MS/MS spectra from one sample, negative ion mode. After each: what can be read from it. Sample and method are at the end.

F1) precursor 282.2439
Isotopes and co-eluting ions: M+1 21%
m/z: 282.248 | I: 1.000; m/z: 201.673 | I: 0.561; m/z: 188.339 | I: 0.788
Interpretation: Tentative composition C17H32NO2-. A better scan would help confirm this. Eluted at 9.6 min.

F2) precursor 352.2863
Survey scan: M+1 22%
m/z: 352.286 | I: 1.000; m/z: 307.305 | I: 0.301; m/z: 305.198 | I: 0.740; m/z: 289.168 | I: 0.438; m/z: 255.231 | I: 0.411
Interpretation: Composition C21H38NO3-; not identified further. Some main peaks are unassigned, so the spectrum may be mixed. Eluted at 10.5 min.

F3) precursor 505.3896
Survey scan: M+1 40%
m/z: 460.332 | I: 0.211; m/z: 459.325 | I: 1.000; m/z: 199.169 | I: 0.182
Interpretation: Tentative composition C31H53O5-. Some main peaks are unassigned, so the spectrum may be mixed. Eluted at 10.8 min.

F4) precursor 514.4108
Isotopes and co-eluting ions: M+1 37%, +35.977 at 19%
m/z: 200.174 | I: 0.285; m/z: 199.171 | I: 1.000 = C12H23O2-
Interpretation: Tentative composition C29H56NO6-. Eluted at 11.1 min.

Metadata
Source: Asparagopsis taxiformis
Acquired on: Bruker timsTOF
Study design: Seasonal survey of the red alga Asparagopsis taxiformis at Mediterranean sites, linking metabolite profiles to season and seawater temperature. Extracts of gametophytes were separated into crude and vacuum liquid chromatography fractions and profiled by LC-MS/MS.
Sampling year: 2021
Material: gametophyte thalli
Time: Winter
This injection: fractiontype: F'; temp: 20
Dataset: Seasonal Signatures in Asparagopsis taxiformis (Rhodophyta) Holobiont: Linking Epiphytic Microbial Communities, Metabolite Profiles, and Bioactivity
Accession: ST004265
